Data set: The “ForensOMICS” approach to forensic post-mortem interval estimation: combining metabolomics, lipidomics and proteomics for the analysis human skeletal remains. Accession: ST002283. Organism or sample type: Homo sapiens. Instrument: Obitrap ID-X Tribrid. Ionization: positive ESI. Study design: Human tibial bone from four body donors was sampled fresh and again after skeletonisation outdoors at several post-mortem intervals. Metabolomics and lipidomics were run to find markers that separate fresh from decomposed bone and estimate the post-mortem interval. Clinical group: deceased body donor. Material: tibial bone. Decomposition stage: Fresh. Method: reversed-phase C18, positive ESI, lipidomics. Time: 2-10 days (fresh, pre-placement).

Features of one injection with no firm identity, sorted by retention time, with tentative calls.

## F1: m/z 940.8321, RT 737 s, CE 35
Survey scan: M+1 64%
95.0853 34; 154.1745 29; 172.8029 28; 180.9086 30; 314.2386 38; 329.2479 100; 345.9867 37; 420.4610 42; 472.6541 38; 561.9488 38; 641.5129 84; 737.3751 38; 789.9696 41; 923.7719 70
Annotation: Ion formula probably C60H110NO6+.

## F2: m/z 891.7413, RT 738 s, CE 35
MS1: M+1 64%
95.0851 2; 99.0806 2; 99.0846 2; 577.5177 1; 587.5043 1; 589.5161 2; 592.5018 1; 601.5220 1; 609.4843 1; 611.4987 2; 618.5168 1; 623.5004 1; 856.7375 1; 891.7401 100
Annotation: Composition C56H100NaO6+; not identified further. Likely class: Glycerolipids.
Peaks:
- 95.0851 C7H11+
- 99.0806 C6H11O+
- 587.5043 C38H67O4+
- 611.4987 C38H68NaO4+
- 891.7401 precursor

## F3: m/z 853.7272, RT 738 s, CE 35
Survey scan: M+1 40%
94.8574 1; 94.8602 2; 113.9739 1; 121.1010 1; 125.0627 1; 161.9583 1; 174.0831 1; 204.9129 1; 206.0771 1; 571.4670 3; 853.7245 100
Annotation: Composition C53H98NaO6+; not identified further. A better scan would help confirm this.

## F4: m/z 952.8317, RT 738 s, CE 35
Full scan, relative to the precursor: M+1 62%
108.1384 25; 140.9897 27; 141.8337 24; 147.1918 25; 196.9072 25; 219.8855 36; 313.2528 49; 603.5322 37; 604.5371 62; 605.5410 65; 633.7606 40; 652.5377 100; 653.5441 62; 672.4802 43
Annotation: Composition C61H110NO6+; not identified further.

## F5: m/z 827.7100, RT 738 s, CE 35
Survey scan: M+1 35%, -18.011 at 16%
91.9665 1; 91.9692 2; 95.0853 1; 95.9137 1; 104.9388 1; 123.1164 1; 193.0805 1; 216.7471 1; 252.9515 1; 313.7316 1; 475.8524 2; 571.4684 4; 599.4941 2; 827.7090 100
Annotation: Ion formula probably C51H96NaO6+. A better scan would help confirm this.

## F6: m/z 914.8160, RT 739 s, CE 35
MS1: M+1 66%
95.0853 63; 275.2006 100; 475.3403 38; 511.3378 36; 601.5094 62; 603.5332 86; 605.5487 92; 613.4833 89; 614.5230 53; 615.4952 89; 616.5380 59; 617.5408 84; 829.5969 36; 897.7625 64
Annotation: Composition C58H108NO6+; not identified further.

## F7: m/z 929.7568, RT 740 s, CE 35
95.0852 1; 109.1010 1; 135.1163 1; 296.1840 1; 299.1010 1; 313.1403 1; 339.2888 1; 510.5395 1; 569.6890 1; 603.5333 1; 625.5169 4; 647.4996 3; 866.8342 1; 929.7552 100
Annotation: Ion formula probably C59H102NaO6+.
Peaks:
- 95.0852 C7H11+
- 109.1010 C8H13+
- 135.1163 C10H15+
- 313.1403 C17H22NaO4+
- 339.2888 C21H39O3+
- 929.7552 precursor

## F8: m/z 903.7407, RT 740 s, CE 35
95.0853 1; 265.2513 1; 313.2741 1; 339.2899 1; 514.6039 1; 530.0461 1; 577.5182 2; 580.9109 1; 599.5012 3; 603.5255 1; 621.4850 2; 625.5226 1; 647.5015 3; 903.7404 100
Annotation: Ion formula probably C57H100NaO6+. The spectrum may be mixed.
Peaks:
- 95.0853 C7H11+
- 265.2513 C18H33O+
- 313.2741 C19H37O3+
- 339.2899 C21H39O3+
- 577.5182 C37H69O4+
- 647.5015 C41H68NaO4+
- 903.7404 precursor

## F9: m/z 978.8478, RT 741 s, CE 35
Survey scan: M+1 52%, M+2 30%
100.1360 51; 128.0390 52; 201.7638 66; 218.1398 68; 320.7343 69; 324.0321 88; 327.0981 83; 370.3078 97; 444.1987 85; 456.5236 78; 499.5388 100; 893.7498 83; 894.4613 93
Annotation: Ion formula probably C63H112NO6+. Much of the strong signal is not assigned to this ion.

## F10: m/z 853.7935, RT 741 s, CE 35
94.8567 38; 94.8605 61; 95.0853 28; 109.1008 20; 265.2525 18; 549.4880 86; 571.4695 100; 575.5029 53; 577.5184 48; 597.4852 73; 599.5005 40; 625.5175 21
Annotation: Ion formula probably C52H105N2O6+. Another ion of the same compound would help confirm this. The spectrum may be mixed.

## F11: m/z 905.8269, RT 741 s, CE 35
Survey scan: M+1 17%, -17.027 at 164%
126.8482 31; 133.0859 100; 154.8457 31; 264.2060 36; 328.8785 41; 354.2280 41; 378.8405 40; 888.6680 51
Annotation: Composition C56H109N2O6+; not identified further. Another ion of the same compound would help confirm this.

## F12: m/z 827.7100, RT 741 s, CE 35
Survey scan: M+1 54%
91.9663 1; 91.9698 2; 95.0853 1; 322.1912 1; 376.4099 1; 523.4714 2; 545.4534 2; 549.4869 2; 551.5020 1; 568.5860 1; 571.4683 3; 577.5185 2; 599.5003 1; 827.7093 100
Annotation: C51H96NaO6+; most likely C51H96O6 as [M+Na]+. No structure assigned. Likely class: Glycerolipids.
Peaks:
- 95.0853 C7H11+
- 523.4714 C33H63O4+
- 549.4869 C35H65O4+
- 571.4683 C35H64NaO4+
- 577.5185 C37H69O4+
- 599.5003 C37H68NaO4+
- 827.7093 precursor

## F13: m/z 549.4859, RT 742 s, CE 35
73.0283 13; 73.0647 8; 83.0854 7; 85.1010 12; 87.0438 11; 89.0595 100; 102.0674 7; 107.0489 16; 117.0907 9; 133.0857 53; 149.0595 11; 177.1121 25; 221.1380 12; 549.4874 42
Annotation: Low-mass fragments fit 133.0857 C6H13O3+, 117.0907 C6H13O2+, 107.0489 C7H7O+, 89.0595 C4H9O2+, 87.0438 C4H7O2+, 85.1010 C6H13+, 83.0854 C6H11+, 73.0647 C4H9O+, 73.0283 C3H5O2+. The spectrum may be mixed.

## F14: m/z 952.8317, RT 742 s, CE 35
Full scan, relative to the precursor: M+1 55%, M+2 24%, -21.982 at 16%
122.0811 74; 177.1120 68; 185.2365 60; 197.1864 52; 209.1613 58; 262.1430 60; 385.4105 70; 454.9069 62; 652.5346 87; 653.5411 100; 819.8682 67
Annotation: Ion formula probably C61H110NO6+.

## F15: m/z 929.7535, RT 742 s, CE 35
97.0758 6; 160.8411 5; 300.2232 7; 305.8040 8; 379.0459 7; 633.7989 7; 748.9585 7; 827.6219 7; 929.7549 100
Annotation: Ion formula probably C59H102NaO6+. A better scan would help confirm this.

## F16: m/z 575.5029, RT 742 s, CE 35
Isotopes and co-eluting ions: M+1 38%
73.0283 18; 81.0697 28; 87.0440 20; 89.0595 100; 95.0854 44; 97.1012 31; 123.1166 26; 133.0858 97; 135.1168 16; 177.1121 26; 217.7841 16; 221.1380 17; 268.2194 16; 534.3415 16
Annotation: Ion formula probably C37H67O4+.
Peaks:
- 73.0283 C3H5O2+
- 81.0697 C6H9+
- 87.0440 C4H7O2+
- 95.0854 C7H11+
- 97.1012 C7H13+
- 123.1166 C9H15+
- 135.1168 C10H15+

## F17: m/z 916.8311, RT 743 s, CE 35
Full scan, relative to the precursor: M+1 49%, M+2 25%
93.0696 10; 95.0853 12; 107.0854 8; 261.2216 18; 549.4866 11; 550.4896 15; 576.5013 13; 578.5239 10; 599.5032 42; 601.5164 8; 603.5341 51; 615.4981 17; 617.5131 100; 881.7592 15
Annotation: Ion formula probably C58H110NO6+.
Peaks:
- 93.0696 C7H9+
- 95.0853 C7H11+
- 107.0854 C8H11+
- 261.2216 C18H29O+
- 549.4866 C35H65O4+
- 601.5164 C39H69O4+
- 603.5341 C39H71O4+
- 617.5131 C39H69O5+

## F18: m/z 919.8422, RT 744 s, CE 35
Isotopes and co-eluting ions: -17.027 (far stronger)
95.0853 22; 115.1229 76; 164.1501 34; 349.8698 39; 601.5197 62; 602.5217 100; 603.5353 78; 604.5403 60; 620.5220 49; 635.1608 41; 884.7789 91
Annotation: Ion formula probably C57H111N2O6+. Another ion of the same compound would help confirm this.
Peaks:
- 95.0853 C7H11+
- 115.1229 C6H15N2+
- 603.5353 C39H71O4+
- 604.5403 C39H72O4+•
- 620.5220 C38H70NO5+

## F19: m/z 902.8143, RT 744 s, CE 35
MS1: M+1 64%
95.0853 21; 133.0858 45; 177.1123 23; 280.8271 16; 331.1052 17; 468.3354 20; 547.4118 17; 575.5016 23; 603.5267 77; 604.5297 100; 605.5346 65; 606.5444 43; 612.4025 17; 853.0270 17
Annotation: Ion formula probably C57H108NO6+. Likely class: Glycerolipids.
Peaks:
- 95.0853 C7H11+
- 575.5016 C37H67O4+
- 604.5297 C38H70NO4+
- 605.5346 C38H71NO4+•
- 606.5444 C38H72NO4+

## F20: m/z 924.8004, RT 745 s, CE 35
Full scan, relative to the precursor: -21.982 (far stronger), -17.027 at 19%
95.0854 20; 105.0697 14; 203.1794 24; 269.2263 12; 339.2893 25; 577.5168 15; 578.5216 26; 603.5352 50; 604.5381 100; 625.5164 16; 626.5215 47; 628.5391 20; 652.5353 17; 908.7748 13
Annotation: Composition C59H106NO6+; not identified further. Likely class: Glycerolipids.
Peaks:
- 95.0854 C7H11+
- 105.0697 C8H9+
- 203.1794 C15H23+
- 269.2263 C20H29+
- 339.2893 C21H39O3+
- 577.5168 C37H69O4+
- 603.5352 C39H71O4+
- 625.5164 C41H69O4+
- 628.5391 C41H72O4+•

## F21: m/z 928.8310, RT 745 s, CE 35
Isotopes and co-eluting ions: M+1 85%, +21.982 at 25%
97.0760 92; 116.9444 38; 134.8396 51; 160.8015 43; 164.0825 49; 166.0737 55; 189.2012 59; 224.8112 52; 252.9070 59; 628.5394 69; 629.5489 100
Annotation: Ion formula probably C59H110NO6+.

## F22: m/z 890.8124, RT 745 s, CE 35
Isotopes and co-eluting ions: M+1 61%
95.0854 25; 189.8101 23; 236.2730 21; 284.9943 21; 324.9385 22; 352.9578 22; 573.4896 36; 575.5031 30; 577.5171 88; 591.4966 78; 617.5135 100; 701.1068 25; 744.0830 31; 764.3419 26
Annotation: Composition C56H108NO6+; not identified further. A better scan would help confirm this. Much of the strong signal is not assigned to this ion.

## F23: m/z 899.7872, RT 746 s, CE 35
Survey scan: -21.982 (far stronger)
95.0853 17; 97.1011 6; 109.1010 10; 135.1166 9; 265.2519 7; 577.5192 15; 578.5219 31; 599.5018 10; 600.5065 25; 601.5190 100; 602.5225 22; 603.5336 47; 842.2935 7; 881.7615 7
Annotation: Ion formula probably C57H104NO6+.

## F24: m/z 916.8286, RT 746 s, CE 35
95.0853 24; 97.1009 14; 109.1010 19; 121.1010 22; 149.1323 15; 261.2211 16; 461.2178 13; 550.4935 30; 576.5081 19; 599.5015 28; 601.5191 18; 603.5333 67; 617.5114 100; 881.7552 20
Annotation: Ion formula probably C58H110NO6+.
Peaks:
- 95.0853 C7H11+
- 97.1009 C7H13+
- 109.1010 C8H13+
- 121.1010 C9H13+
- 149.1323 C11H17+
- 261.2211 C18H29O+
- 576.5081 C37H68O4+•
- 601.5191 C39H69O4+
- 603.5333 C39H71O4+
- 617.5114 C39H69O5+

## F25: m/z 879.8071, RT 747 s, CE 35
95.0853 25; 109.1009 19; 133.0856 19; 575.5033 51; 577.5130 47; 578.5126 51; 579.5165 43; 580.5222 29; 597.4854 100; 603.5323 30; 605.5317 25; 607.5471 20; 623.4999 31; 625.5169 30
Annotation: Low-mass fragments fit 133.0856 C6H13O3+, 109.1009 C8H13+, 95.0853 C7H11+. The spectrum may be mixed.

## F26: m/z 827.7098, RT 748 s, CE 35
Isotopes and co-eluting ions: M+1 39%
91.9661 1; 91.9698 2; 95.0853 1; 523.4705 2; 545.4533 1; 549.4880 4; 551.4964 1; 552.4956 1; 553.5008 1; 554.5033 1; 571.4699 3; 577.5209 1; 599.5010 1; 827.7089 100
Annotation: C51H96NaO6+; most likely C51H96O6 as [M+Na]+. No structure assigned. Likely class: Glycerolipids.
Peaks:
- 95.0853 C7H11+
- 549.4880 C35H65O4+
- 571.4699 C35H64NaO4+
- 599.5010 C37H68NaO4+
- 827.7089 precursor

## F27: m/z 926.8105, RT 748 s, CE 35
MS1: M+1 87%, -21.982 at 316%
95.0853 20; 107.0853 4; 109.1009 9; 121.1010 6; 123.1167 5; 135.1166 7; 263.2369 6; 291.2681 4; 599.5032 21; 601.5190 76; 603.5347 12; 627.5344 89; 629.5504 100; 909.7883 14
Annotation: Ion formula probably C59H106NO6+.

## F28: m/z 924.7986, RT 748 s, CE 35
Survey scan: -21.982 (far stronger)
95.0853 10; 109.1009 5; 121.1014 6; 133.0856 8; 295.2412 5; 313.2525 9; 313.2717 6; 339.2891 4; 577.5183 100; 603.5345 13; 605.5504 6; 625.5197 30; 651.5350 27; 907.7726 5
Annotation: Low-mass fragments fit 133.0856 C6H13O3+, 121.1014 C9H13+, 109.1009 C8H13+, 95.0853 C7H11+.

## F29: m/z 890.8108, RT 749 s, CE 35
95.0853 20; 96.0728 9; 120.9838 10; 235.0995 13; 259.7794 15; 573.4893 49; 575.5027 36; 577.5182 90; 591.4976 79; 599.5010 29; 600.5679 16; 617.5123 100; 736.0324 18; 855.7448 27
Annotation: Ion formula probably C56H106NO6+.
